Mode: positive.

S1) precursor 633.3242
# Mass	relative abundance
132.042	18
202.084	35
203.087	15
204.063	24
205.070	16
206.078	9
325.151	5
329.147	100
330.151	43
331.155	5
C33H46N4NaO7+; most likely C33H46N4O7 as [M+Na]+. No structure assigned. Another ion of the same compound would help confirm this. Retention time: 254 s.
Peak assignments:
  132.042 = C6H7NNaO+
  202.084 = C10H13NNaO2+
  204.063 = C9H11NNaO3+
  206.078 = C9H13NNaO3+
  329.147 = C16H22N2NaO4+

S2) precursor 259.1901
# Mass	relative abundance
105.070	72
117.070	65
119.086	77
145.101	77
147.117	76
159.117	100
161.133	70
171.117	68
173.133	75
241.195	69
Ion formula probably C14H27O4+. Retention time: 393 s.
Peak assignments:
  105.070 = C8H9+ (C6H18O4 lost)
  117.070 = C9H9+ (C5H18O4 lost)
  119.086 = C9H11+ (C5H16O4 lost)
  145.101 = C11H13+ (C3H14O4 lost)
  147.117 = C11H15+ (C3H12O4 lost)
  159.117 = C12H15+ (C2H12O4 lost)
  161.133 = C12H17+ (C2H10O4 lost)
  171.117 = C13H15+ (CH12O4 lost)
  173.133 = C13H17+ (CH10O4 lost)

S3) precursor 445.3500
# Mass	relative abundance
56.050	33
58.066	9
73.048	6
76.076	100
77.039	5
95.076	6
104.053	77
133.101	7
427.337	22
Small ions: 133.101 C10H13+, 77.039 C6H5+, 76.076 C3H10NO+, 58.066 C3H8N+, 56.050 C3H6N+. Retention time: 457 s.

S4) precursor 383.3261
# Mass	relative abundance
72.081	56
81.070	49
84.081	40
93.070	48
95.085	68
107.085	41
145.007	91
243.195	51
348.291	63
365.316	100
Ion formula probably C22H43N2O3+. Retention time: 278 s.
Peak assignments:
  72.081 = C4H10N+
  81.070 = C6H9+
  84.081 = C5H10N+
  93.070 = C7H9+
  95.085 = C7H11+
  107.085 = C8H11+
  243.195 = C14H27O3+ (C8H16N2 lost)
  348.291 = C22H38NO2+ (H2O + NH3 lost)
  365.316 = C22H41N2O2+ (H2O lost)

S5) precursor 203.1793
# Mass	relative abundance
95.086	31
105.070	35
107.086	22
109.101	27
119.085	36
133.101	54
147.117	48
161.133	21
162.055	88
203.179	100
Ion formula C15H23+; adduct and structure open. Retention time: 336 s.
Peak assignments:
  95.086 = C7H11+ (C8H12 lost)
  105.070 = C8H9+ (C7H14 lost)
  107.086 = C8H11+ (C7H12 lost)
  109.101 = C8H13+ (C7H10 lost)
  119.085 = C9H11+ (C6H12 lost)
  133.101 = C10H13+ (C5H10 lost)
  147.117 = C11H15+ (C4H8 lost)
  161.133 = C12H17+ (C3H6 lost)
  203.179 = C15H23+ (precursor)

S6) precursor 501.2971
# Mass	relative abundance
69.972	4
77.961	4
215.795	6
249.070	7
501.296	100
Ion formula probably C29H37N6O2+. Retention time: 471 s.

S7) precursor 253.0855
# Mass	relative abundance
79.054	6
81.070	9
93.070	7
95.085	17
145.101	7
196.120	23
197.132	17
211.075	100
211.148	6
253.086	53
Mass differences fit C2H2O to 211.075. Candidate ion formulas, none certain: C16H13O3+ (74% of fragment height). Assuming C16H13O3+: peaks explained: 211.075 C14H11O2+, 79.054 C6H7+. Retention time: 277 s.

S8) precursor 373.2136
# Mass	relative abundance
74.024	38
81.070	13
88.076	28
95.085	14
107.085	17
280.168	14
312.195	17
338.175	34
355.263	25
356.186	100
Ion formula probably C24H30NaO2+. Another ion of the same compound would help confirm this. Retention time: 245 s.

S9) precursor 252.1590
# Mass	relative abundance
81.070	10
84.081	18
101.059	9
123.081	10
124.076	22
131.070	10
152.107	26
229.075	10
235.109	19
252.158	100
Ion formula probably C14H22NO3+. Retention time: 170 s.
Peak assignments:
  81.070 = C6H9+ (C8H13NO3 lost)
  84.081 = C5H10N+ (C9H12O3 lost)
  101.059 = C5H9O2+ (C9H13NO lost)
  123.081 = C8H11O+ (C6H11NO2 lost)
  124.076 = C7H10NO+ (C7H12O2 lost)
  131.070 = C6H11O3+ (C8H11N lost)
  152.107 = C9H14NO+ (C5H8O2 lost)
  252.158 = C14H22NO3+ (precursor)

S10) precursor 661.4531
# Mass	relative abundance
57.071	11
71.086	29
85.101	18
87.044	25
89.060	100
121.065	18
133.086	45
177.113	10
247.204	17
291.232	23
Tentatively CCCCCCCCCc1ccc(OCCOCCOCCOCCOCCOCCOCCOCCOCCOCCO)cc1 or a related isomer (C35H64O11, [M+H]+). Likely class: Phenol ethers. Retention time: 410 s.
Peak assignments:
  57.071 = C4H9+
  71.086 = C5H11+
  85.101 = C6H13+
  87.044 = C4H7O2+
  89.060 = C4H9O2+
  121.065 = C8H9O+
  133.086 = C6H13O3+
  177.113 = C8H17O4+
  247.204 = C17H27O+
  291.232 = C19H31O2+
Chance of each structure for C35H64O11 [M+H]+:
  CCCCCCCCCc1ccc(OCCOCCOCCOCCOCCOCCOCCOCCOCCOCCO)cc1, p=33%
  CC(C)CC(C)CC(C)c1ccc(OCCOCCOCCOCCOCCOCCOCCOCCOCCOCCO)cc1, p=8%
  CC(C)C(C)CC(C)(C)c1ccc(OCCOCCOCCOCCOCCOCCOCCOCCOCCOCCO)cc1, p=6%
  CCCCCCC(C)(C)c1ccc(OCCOCCOCCOCCOCCOCCOCCOCCOCCOCCO)cc1, p=4%
  CCCCCCCCCc1ccccc1OCCOCCOCCOCCOCCOCCOCCOCCOCCOCCO, p=3%
  not listed, p=46%

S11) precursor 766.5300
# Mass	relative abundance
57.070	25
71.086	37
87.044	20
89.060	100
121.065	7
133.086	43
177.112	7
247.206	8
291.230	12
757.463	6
Tentatively CCCCCCCCCc1ccc(OCCOCCOCCOCCOCCOCCOCCOCCOCCOCCOCCOCCO)cc1 or a related isomer (C39H72O13, [M+NH4]+). Likely class: Phenol ethers. Retention time: 403 s.
Peak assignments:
  57.070 = C4H9+
  71.086 = C5H11+
  87.044 = C4H7O2+
  89.060 = C4H9O2+
  121.065 = C8H9O+
  133.086 = C6H13O3+
  177.112 = C8H17O4+
  247.206 = C17H27O+
  291.230 = C19H31O2+
Chance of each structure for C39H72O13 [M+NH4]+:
  CCCCCCCCCc1ccc(OCCOCCOCCOCCOCCOCCOCCOCCOCCOCCOCCOCCO)cc1, p=34%
  CCCCCCC(C)(C)c1ccc(OCCOCCOCCOCCOCCOCCOCCOCCOCCOCCOCCOCCO)cc1, p=10%
  CCC(C)CCC(CC)c1ccc(OCCOCCOCCOCCOCCOCCOCCOCCOCCOCCOCCOCCO)cc1, p=6%
  CCCCC(CCCC)c1ccc(OCCOCCOCCOCCOCCOCCOCCOCCOCCOCCOCCOCCO)cc1, p=3%
  not listed, p=47%

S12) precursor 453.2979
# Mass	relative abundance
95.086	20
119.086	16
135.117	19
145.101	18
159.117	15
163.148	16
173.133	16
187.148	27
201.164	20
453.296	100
Small ions: 173.133 C13H17+, 163.148 C12H19+, 159.117 C12H15+, 145.101 C11H13+, 135.117 C10H15+, 119.086 C9H11+, 95.086 C7H11+. Candidate ion formulas, none certain: C29H41O4+ (100% of fragment height). Retention time: 391 s.

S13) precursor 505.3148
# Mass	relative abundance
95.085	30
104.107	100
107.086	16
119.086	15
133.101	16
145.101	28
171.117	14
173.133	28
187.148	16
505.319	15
Ion formula C29H45O7+; adduct and structure open. Another ion of the same compound would help confirm this. Retention time: 270 s.
Peak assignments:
  95.085 = C7H11+
  107.086 = C8H11+
  119.086 = C9H11+
  133.101 = C10H13+
  145.101 = C11H13+
  171.117 = C13H15+
  173.133 = C13H17+
  187.148 = C14H19+
  505.319 = C29H45O7+ (precursor)

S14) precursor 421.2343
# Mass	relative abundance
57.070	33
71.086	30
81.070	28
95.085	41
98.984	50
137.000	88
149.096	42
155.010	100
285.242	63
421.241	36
Likely the lipid LPG 14:0 (C20H41O9P, [M+H-2H2O]+). Retention time: 344 s.
Peak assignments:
  57.070 = C4H9+
  71.086 = C5H11+
  81.070 = C6H9+
  95.085 = C7H11+
  98.984 = H4O4P+
  137.000 = C3H6O4P+
  149.096 = C10H13O+
  155.010 = C3H8O5P+
  285.242 = C17H33O3+ (C3H5O4P lost)

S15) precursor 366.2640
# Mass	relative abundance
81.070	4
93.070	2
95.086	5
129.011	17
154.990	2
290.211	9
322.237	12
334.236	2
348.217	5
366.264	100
Small ions: 95.086 C7H11+, 93.070 C7H9+, 81.070 C6H9+. Retention time: 270 s.

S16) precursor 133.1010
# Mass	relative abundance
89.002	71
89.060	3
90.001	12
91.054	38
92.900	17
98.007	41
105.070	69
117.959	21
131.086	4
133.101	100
Ion formula C10H13+; adduct and structure open. Retention time: 460 s.

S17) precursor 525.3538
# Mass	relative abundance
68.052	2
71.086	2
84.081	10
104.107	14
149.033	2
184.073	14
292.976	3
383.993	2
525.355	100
Small ions: 104.107 C5H14NO+, 84.081 C5H10N+, 71.086 C5H11+. Commonly read as 104.107 (choline), 84.081 (lysine or pipecolate immonium), though other structures fit. Retention time: 420 s.

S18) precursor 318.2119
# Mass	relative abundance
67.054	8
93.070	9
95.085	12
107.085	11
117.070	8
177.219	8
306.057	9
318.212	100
[2M+NH4]+ of C6H14O4; best candidate, uncertain: Triethylene glycol, OCCOCCOCCO. Another ion of the same compound would help confirm this. Retention time: 392 s.
Peak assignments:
  67.054 = C5H7+
  93.070 = C7H9+
  95.085 = C7H11+
  107.085 = C8H11+
  117.070 = C9H9+
  318.212 = C12H32NO8+ (precursor)

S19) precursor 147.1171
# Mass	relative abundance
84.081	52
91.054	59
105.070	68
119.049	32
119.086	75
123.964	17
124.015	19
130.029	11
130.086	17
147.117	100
Mass differences fit C2H4 to 119.086, C3H6 to 105.070, C4H8 to 91.054. Small ions: 119.086 C9H11+, 105.070 C8H9+, 91.054 C7H7+. Commonly read as 91.054 (benzyl or tropylium), though other structures fit. Retention time: 239 s.

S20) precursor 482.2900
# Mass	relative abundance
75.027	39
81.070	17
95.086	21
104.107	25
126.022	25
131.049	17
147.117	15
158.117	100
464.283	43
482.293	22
Ion formula probably C29H40NO5+. Another ion of the same compound would help confirm this. Retention time: 280 s.
Peak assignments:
  81.070 = C6H9+
  95.086 = C7H11+
  104.107 = C5H14NO+
  131.049 = C9H7O+
  147.117 = C11H15+
  158.117 = C8H16NO2+
  482.293 = C29H40NO5+ (precursor)

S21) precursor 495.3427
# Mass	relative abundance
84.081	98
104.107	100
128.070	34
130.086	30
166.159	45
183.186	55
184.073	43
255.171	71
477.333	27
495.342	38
Mass differences fit H2O to 477.333. Candidate ion formulas, none certain: C27H47N2O6+ (100% of fragment height). Top candidate: [M+H]+ of C27H46N2O6. Assuming C27H47N2O6+: peaks explained: 477.333 C27H45N2O5+, 255.171 C13H23N2O3+, 183.186 C11H23N2+, 166.159 C11H20N+, 130.086 C6H12NO2+, 128.070 C6H10NO2+, 104.107 C5H14NO+, 84.081 C5H10N+. Retention time: 305 s.

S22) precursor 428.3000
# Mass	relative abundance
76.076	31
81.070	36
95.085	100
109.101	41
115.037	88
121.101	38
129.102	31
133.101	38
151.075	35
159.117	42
Ion formula probably C23H42NO6+. Retention time: 381 s.
Peak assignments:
  76.076 = C3H10NO+
  81.070 = C6H9+
  95.085 = C7H11+
  109.101 = C8H13+
  121.101 = C9H13+
  133.101 = C10H13+
  151.075 = C9H11O2+
  159.117 = C12H15+

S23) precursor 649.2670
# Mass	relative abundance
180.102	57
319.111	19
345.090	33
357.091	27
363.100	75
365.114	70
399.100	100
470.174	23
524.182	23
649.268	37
Candidate ion formulas, none certain: C40H38N2NaO5+ (98% of fragment height). Retention time: 308 s.

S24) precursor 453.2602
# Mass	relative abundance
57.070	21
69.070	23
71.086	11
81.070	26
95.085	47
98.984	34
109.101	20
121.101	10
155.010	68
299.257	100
Ion formula probably C21H42O8P+. Likely class: Glycerophospholipids. Retention time: 359 s.
Peak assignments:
  57.070 = C4H9+
  69.070 = C5H9+
  71.086 = C5H11+
  81.070 = C6H9+
  95.085 = C7H11+
  98.984 = H4O4P+
  109.101 = C8H13+
  121.101 = C9H13+
  155.010 = C3H8O5P+
  299.257 = C18H35O3+ (C3H7O5P lost)

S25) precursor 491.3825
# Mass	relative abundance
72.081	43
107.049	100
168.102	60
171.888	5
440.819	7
Ion formula probably C29H51N2O4+. Another ion of the same compound would help confirm this. Retention time: 433 s.
Peak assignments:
  72.081 = C4H10N+
  107.049 = C7H7O+
  168.102 = C9H14NO2+

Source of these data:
Organism: Mus musculus
Instrument: Q Exactive
Study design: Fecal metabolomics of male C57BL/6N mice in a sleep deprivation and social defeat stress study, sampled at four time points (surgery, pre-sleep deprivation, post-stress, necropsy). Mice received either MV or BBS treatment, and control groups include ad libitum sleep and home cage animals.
Run details: extract: methanol-water (1:1); latitude and longitude as deposited: 42.06 N, 87.67 W; material: stool; sleep: ad libitum; treatment: BBS (control); method: C18 reverse phase, positive mode, Q Exactive; strain: C57BL/6N; time: surgery
Title: ONR Primary - Stool
